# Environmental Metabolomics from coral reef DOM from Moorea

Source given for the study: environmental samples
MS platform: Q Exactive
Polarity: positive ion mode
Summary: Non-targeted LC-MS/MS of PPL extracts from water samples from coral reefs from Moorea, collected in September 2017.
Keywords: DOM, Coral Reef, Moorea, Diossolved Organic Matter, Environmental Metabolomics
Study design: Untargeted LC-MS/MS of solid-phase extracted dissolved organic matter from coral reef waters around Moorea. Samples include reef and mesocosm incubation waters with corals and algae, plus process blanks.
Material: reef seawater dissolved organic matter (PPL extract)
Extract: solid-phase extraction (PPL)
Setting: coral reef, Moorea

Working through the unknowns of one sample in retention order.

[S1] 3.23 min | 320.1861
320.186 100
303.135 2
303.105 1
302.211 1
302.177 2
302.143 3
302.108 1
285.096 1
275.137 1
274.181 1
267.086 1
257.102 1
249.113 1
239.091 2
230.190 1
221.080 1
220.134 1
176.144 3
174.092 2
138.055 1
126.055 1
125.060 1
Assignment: Ion C18H26NO4+, likely [M+H]+ of C18H25NO4; structure open.

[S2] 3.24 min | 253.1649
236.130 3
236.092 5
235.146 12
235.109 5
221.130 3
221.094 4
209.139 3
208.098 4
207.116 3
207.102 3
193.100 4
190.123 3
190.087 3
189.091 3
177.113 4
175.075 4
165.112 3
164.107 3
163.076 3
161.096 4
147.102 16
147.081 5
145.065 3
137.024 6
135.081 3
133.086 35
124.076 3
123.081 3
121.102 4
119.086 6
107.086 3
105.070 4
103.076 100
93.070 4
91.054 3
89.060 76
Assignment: Candidate ion formulas, none certain: C11H25O6+ (65% of fragment height). If right, neutral C11H24O6, [M+H]+. Under C11H25O6+: main product ions: 147.102 C7H15O3+, 133.086 C6H13O3+, 119.086 C9H11+, 103.076 C5H11O2+, 89.060 C4H9O2+. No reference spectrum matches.

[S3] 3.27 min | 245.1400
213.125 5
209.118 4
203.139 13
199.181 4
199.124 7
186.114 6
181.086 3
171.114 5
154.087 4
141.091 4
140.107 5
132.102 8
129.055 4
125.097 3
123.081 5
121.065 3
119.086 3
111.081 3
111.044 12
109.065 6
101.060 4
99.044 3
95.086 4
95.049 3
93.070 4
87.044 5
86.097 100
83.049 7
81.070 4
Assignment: Small ions: 140.107 C8H14NO+, 111.044 C6H7O2+, 109.065 C7H9O+, 87.044 C4H7O2+, 86.097 C5H12N+, 83.049 C5H7O+. Candidate ion formulas, none certain: C13H17N4O+ (48% of fragment height). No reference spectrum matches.
